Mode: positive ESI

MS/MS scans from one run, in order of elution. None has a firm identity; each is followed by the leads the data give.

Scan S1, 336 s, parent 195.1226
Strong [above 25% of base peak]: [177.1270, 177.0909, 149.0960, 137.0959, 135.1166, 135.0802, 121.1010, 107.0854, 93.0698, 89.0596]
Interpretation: C8H19O5+; most likely C8H18O5 as [M+H]+. No structure assigned.

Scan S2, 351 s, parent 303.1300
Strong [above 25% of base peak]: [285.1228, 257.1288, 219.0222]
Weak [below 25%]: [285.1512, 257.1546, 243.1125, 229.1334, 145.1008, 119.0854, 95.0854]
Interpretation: Small ions: 119.0854 C9H11+, 95.0854 C7H11+.

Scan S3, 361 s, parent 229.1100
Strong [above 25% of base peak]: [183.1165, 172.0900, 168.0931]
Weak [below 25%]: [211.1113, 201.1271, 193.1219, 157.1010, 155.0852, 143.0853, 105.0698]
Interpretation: Small ions: 157.1010 C12H13+, 155.0852 C12H11+, 105.0698 C8H9+.

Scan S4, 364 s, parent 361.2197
Strong [above 25% of base peak]: [361.2185 [precursor]]
Weak [below 25%]: [343.1543, 145.1011, 121.1011, 119.0854 [C9H11+], 109.1009 [C8H13+], 107.0854 [C8H11+], 95.0855 [C7H11+], 93.0697 [C7H9+], 81.0699 [C6H9+]]
Interpretation: C16H34NaO7+; most likely C16H34O7 as [M+Na]+. No structure assigned. Another ion of the same compound would help confirm this. (p = 0.80)

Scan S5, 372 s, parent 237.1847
Strong [above 25% of base peak]: [237.1848 [precursor], 219.1733 [C15H23O+ loss of H2O], 219.1376, 191.1426 [C13H19O+ loss of C2H6O], 191.1062, 159.1167, 145.1009, 121.1010, 107.0854 [C8H11+], 95.0854 [C7H11+]]
Interpretation: C15H25O2+; most likely C15H24O2 as [M+H]+. No structure assigned. (p = 0.82)

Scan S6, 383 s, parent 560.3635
Strong [above 25% of base peak]: [155.1064 [C9H15O2+], 133.0857, 131.0702 [C6H11O3+], 103.0389 [C4H7O3+], 89.0596 [C4H9O2+]]
Weak [below 25%]: [525.3256 [C25H49O11+ loss of H2O + NH3], 177.1120 [C8H17O4+], 117.0910 [C6H13O2+], 103.0751 [C5H11O2+], 87.0440 [C4H7O2+]]
Interpretation: C25H54NO12+; most likely C25H50O12 as [M+NH4]+. No structure assigned. (p = 0.84)

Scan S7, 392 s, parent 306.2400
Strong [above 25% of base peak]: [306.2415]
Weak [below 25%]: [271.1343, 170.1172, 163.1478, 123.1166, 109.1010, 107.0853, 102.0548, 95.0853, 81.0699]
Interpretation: Small ions: 170.1172 C9H16NO2+, 123.1166 C9H15+, 109.1010 C8H13+, 102.0548 C4H8NO2+, 95.0853 C7H11+, 81.0699 C6H9+.

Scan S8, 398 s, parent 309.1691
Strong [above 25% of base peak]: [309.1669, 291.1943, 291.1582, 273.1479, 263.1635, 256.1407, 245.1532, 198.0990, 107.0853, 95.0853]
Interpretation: Precursor loses H2O to 291.1582, 2 H2O to 273.1479, CH2O2 to 263.1635, CH2O2 + H2O to 245.1532. Small ions: 107.0853 C8H11+, 95.0853 C7H11+.

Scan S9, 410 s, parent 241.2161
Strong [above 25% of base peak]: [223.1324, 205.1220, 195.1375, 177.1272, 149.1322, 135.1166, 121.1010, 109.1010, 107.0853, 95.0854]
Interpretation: C15H29O2+; most likely C15H28O2 as [M+H]+. No structure assigned.

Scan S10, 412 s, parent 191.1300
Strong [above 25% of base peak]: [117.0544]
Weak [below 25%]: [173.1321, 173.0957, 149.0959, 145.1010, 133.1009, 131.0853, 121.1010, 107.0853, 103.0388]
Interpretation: Small ions: 149.0959 C10H13O+, 131.0853 C10H11+.

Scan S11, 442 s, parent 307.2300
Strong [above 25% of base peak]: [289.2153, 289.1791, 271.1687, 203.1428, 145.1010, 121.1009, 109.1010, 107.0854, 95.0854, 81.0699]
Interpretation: Small ions: 107.0854 C8H11+, 95.0854 C7H11+, 81.0699 C6H9+.

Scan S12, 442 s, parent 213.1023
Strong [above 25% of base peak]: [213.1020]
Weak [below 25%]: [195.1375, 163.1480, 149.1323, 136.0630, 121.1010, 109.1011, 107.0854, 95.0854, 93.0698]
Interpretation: C13H13N2O+; most likely C13H12N2O as [M+H]+. No structure assigned.

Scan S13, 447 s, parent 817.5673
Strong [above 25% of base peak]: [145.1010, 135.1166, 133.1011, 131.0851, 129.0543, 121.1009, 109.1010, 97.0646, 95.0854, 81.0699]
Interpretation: Small ions: 135.1166 C10H15+, 131.0851 C10H11+, 129.0543 C6H9O3+, 109.1010 C8H13+, 97.0646 C6H9O+, 95.0854 C7H11+, 81.0699 C6H9+.

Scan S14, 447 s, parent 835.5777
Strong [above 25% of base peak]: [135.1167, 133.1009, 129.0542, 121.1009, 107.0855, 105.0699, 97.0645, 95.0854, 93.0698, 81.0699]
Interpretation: Small ions: 135.1167 C10H15+, 129.0542 C6H9O3+, 107.0855 C8H11+, 105.0699 C8H9+, 97.0645 C6H9O+, 95.0854 C7H11+, 93.0698 C7H9+, 81.0699 C6H9+.

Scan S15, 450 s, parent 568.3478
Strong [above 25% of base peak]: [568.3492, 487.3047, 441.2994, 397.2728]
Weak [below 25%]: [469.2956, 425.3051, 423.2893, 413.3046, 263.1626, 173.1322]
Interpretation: Small ions: 173.1322 C13H17+.

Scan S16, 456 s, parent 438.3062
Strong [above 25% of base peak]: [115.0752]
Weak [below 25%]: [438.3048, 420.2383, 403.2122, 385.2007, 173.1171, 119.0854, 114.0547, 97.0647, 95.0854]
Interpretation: Small ions: 115.0752 C6H11O2+, 97.0647 C6H9O+. Ranked ion formulas (unconfirmed): C21H44NO8+ (79% of fragment height).

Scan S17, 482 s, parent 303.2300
Strong [above 25% of base peak]: [285.1855, 257.1523, 155.1064 [C9H15O2+], 145.1010, 127.1115 [C8H15O+], 119.0853 [C9H11+], 109.1010 [C8H13+], 107.0853 [C8H11+], 95.0853 [C7H11+], 81.0699 [C6H9+]]
Interpretation: The ion is C20H31O2+. (p = 1.00)

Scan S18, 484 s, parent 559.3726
Strong [above 25% of base peak]: [559.3759 [precursor], 541.3636 [C32H49N2O5+ loss of H2O]]
Weak [below 25%]: [175.1330 [C9H19O3+], 131.0699 [C6H11O3+], 118.0941, 118.0579, 117.0909 [C6H13O2+], 117.0544 [C5H9O3+], 115.0754 [C6H11O2+], 93.0697 [C7H9+]]
Interpretation: Tentative composition C32H51N2O6+. This scan alone may not settle the call. (p = 0.76)

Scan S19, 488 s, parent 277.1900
Strong [above 25% of base peak]: [184.1329 [C10H18NO2+ loss of C6H7N], 100.0391 [C4H6NO2+]]
Weak [below 25%]: [259.1688, 259.1324, 231.1741, 231.1384 [C15H19O2+ loss of CH6N2], 176.0703 [C10H10NO2+], 121.1009, 95.0854 [C7H11+], 85.1012 [C6H13+]]
Interpretation: C16H25N2O2+; most likely C16H24N2O2 as [M+H]+. No structure assigned. (p = 0.80).
Structure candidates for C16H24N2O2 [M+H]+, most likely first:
- N-hexyl-N'-phenylbutanediamide, CCCCCCNC(=O)CCC(=O)Nc1ccccc1 31%
- not listed 69%

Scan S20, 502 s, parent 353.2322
Strong [above 25% of base peak]: [335.2206 [C20H31O4+ loss of H2O], 317.2104 [C20H29O3+ loss of 2 H2O], 299.1994 [C20H27O2+ loss of 3 H2O], 133.1008, 121.1009, 109.1010 [C8H13+], 107.0854 [C8H11+], 95.0853 [C7H11+], 93.0698 [C7H9+], 81.0699 [C6H9+]]
Interpretation: The ion is C20H33O5+. This scan alone may not settle the call. (p = 0.98)

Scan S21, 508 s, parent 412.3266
Strong [above 25% of base peak]: [145.1221 [C8H17O2+], 87.0804 [C5H11O+]]
Weak [below 25%]: [395.2992 [C20H43O7+ loss of NH3], 377.2316, 377.1896, 359.2212, 203.1638 [C11H23O3+], 117.0908 [C6H13O2+], 95.0854 [C7H11+], 93.0697 [C7H9+]]
Interpretation: [M+NH4]+ of C20H42O7; a weak lead is CCOCC(C)OCC(C)OCC(C)OCC(C)OCC(C)OCC(C)O or something close to it. Class: Organooxygen compounds. (p = 0.50).
Structure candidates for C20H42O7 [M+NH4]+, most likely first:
- CCOCC(C)OCC(C)OCC(C)OCC(C)OCC(C)OCC(C)O 37%
- CCOC(C)COC(C)COC(C)COC(C)COC(C)COC(C)CO 6%
- not listed 57%

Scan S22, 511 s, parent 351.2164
Strong [above 25% of base peak]: [351.2164 [precursor], 333.2061 [C20H29O4+ loss of H2O], 315.1947 [C20H27O3+ loss of 2 H2O], 287.1995 [C19H27O2+ loss of CH2O2 + H2O], 269.1892 [C19H25O+ loss of CH6O4], 173.1323 [C13H17+], 155.1064 [C9H15O2+], 109.1011 [C8H13+], 107.0853 [C8H11+], 95.0854 [C7H11+]]
Interpretation: [M+H]+ of C20H30O5, probably CC1C2=CC(=O)OC2(O)CC2C1C(O)CC1C(C)(CO)CCCC21C. (p = 0.75).
Structure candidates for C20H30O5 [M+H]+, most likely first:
- CC1C2=CC(=O)OC2(O)CC2C1C(O)CC1C(C)(CO)CCCC21C 75%
- CC1(C(=O)O)CCCC2(C)C1CCC13CC(O)(CCC12O)C1(CO1)C3 4%
- Pedunculatic acid, CC(C)C12CC(O)C(=O)C3C4(C)CCCC(C)(C(=O)O)C4CCC31O2 3%
- not listed 18%

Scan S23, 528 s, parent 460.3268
Strong [above 25% of base peak]: [425.2851, 369.2279, 175.1116 [C12H15O+], 161.0959 [C11H13O+], 133.0858, 119.0853 [C9H11+], 109.1011 [C8H13+], 107.0855 [C8H11+], 95.0856 [C7H11+], 89.0597]
Interpretation: Tentative composition C24H46NO7+. (p = 0.58)

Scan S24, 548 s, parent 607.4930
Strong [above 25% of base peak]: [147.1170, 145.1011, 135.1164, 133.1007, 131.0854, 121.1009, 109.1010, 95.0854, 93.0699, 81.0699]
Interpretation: Small ions: 135.1164 C10H15+, 131.0854 C10H11+, 109.1010 C8H13+, 95.0854 C7H11+, 93.0699 C7H9+, 81.0699 C6H9+.

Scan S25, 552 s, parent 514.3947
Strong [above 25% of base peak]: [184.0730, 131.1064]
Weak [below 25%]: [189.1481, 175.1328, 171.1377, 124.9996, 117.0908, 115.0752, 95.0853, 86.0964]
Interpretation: Small ions: 171.1377 C10H19O2+, 131.1064 C7H15O2+, 117.0908 C6H13O2+, 86.0964 C5H12N+.

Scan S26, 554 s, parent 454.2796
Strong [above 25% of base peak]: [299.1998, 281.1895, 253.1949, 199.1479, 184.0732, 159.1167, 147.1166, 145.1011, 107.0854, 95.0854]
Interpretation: Small ions: 107.0854 C8H11+, 95.0854 C7H11+.

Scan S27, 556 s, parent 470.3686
Strong [above 25% of base peak]: [145.1221 [C8H17O2+], 87.0804 [C5H11O+]]
Weak [below 25%]: [203.1636 [C11H23O3+], 133.1011, 119.0852, 117.0909 [C6H13O2+], 109.1011 [C8H13+], 107.0854, 95.0854 [C7H11+], 81.0700 [C6H9+]]
Interpretation: [M+NH4]+ of C23H48O8; a weak lead is CCOCC(C)OCC(C)OCC(C)OCC(C)OCC(C)OCC(C)OCC(C)O or something close to it. (p = 0.50).
Structure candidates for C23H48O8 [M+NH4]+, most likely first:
- CCOCC(C)OCC(C)OCC(C)OCC(C)OCC(C)OCC(C)OCC(C)O 26%
- CCOC(C)COC(C)COC(C)COC(C)COC(C)COC(C)COC(C)CO 9%
- not listed 65%

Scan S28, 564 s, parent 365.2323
Strong [above 25% of base peak]: [233.1534 [C15H21O2+], 215.1429 [C15H19O+], 145.0857]
Weak [below 25%]: [329.2102 [C21H29O3+ loss of 2 H2O], 149.0959 [C10H13O+], 121.1009, 119.0853 [C9H11+], 109.1011 [C8H13+], 95.0854 [C7H11+], 81.0699 [C6H9+]]
Interpretation: C21H33O5+; most likely C21H32O5 as [M+H]+. No structure assigned. (p = 0.82)

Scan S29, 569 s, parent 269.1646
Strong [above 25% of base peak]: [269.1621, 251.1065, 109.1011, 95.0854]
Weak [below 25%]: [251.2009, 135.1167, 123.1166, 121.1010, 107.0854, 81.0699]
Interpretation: Small ions: 135.1167 C10H15+, 123.1166 C9H15+, 109.1011 C8H13+, 107.0854 C8H11+, 95.0854 C7H11+, 81.0699 C6H9+.

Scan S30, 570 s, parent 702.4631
Strong [above 25% of base peak]: [131.0701 [C6H11O3+]]
Weak [below 25%]: [447.3456, 189.1119 [C9H17O4+], 175.1326 [C9H19O3+], 117.0908 [C6H13O2+], 115.0752 [C6H11O2+], 103.0752 [C5H11O2+]]
Interpretation: C33H68NO14+; most likely C33H64O14 as [M+NH4]+. No structure assigned. (p = 0.89)
